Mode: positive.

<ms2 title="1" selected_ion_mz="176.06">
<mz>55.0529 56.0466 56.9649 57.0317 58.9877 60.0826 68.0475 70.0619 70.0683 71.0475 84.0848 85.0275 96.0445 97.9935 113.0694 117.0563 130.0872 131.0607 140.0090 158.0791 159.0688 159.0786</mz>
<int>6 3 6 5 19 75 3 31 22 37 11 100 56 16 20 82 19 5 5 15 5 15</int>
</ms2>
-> Likely inorganic or metal-containing ion. A better scan would help confirm this. Observed at 88 s.

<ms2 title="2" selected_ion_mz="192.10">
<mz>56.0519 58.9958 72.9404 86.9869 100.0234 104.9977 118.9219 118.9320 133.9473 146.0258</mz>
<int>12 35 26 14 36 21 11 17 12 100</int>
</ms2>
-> Likely inorganic or metal-containing ion. A better scan would help confirm this. Observed at 86 s.

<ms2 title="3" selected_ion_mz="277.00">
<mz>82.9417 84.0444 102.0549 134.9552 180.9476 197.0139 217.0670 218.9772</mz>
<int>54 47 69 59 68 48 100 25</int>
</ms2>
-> Likely inorganic or metal-containing ion. A better scan would help confirm this. Observed at 87 s.

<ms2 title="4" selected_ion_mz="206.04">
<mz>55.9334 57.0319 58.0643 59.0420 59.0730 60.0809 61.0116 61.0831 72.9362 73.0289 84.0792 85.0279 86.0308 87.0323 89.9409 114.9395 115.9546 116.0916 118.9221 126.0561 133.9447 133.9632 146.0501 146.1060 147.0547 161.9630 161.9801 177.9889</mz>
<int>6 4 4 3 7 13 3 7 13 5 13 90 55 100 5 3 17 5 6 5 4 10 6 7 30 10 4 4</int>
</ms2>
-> Likely inorganic or metal-containing ion. A better scan would help confirm this. Observed at 89 s.

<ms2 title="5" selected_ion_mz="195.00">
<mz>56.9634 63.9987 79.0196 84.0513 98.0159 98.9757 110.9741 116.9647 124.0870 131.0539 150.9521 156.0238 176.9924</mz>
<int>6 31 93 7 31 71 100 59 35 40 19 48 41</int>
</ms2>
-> Likely inorganic or metal-containing ion. A better scan would help confirm this. The spectrum may be mixed. Observed at 88 s.

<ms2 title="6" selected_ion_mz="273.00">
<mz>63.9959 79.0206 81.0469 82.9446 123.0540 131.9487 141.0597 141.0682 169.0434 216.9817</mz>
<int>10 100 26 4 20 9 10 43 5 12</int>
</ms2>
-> Likely inorganic or metal-containing ion. A better scan would help confirm this. Observed at 88 s.

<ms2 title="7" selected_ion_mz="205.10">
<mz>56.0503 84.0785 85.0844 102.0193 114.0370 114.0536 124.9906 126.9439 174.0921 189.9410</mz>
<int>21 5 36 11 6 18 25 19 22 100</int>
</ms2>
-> Likely inorganic or metal-containing ion. A better scan would help confirm this. Observed at 87 s.

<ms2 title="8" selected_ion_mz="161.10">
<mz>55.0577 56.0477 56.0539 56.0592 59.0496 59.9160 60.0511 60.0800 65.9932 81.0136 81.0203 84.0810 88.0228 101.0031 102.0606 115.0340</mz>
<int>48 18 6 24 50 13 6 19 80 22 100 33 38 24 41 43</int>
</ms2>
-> Likely inorganic or metal-containing ion. A better scan would help confirm this. Observed at 87 s.

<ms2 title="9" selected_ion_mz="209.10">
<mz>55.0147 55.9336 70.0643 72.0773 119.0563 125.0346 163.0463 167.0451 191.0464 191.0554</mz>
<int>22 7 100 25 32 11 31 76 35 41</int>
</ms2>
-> Likely inorganic or metal-containing ion. A better scan would help confirm this. Observed at 88 s.

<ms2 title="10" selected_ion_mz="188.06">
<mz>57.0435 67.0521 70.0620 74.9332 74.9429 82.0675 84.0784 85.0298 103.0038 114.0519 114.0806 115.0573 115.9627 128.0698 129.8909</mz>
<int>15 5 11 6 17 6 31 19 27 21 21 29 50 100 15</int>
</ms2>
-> Likely inorganic or metal-containing ion. A better scan would help confirm this. Observed at 89 s.

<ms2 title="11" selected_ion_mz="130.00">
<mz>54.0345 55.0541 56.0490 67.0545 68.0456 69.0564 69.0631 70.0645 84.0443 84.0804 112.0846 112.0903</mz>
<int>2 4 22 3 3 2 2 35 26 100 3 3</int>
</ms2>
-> Likely inorganic or metal-containing ion. A better scan would help confirm this. Observed at 87 s.

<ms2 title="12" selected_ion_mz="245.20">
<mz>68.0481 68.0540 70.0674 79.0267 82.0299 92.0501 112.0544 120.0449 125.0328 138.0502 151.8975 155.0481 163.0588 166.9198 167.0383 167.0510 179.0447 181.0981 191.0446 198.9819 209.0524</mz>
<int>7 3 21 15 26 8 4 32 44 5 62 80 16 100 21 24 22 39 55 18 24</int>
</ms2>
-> Likely inorganic or metal-containing ion. A better scan would help confirm this. Observed at 88 s.

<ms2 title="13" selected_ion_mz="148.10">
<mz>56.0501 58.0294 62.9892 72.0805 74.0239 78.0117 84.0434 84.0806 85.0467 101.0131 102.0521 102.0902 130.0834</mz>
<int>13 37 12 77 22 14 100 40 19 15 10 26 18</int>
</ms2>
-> Likely inorganic or metal-containing ion. A better scan would help confirm this. Observed at 86 s.

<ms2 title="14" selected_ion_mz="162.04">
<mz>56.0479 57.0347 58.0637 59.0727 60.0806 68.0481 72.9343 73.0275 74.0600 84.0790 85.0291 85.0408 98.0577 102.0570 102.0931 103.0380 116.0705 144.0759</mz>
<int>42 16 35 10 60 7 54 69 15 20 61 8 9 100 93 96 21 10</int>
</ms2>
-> Low-mass fragments fit 74.0600 C3H8NO+. Observed at 88 s.

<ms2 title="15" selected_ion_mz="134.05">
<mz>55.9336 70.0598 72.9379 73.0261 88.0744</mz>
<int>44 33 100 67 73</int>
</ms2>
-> Likely inorganic or metal-containing ion. A better scan would help confirm this. Observed at 86 s.

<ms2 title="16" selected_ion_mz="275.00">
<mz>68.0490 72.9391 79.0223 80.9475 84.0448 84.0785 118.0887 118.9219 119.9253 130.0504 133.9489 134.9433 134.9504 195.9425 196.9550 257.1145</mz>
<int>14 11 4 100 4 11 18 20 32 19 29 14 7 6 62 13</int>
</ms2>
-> Likely inorganic or metal-containing ion. A better scan would help confirm this. The spectrum may be mixed. Observed at 88 s.

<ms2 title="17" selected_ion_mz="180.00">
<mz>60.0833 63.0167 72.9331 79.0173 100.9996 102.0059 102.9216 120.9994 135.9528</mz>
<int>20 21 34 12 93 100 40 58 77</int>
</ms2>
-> Likely inorganic or metal-containing ion. A better scan would help confirm this. Observed at 87 s.

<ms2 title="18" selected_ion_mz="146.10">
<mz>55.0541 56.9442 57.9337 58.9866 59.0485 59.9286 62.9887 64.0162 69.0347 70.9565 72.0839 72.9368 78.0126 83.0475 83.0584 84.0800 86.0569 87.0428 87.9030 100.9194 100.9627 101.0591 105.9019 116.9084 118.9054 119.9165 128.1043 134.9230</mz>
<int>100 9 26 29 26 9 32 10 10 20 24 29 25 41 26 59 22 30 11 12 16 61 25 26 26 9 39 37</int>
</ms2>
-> Likely inorganic or metal-containing ion. A better scan would help confirm this. Observed at 87 s.

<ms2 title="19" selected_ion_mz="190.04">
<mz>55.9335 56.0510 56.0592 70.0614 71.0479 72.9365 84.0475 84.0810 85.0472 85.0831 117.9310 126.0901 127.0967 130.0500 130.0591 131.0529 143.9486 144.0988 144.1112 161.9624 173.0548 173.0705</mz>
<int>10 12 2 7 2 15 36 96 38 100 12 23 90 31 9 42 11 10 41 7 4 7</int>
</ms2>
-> Likely inorganic or metal-containing ion. A better scan would help confirm this. Observed at 89 s.

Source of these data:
Source: Mus musculus
Mass spectrometer: ABI Sciex 5600 TripleTOF
Sample metadata: material: serum; treatment: none (chow diet); genotype: Ahr heterozygous (Ahr+/-); chromatography: Reversed phase; ACQUITY UPLC BEH C18 (100 x 2.1mm,1.7um)
Title: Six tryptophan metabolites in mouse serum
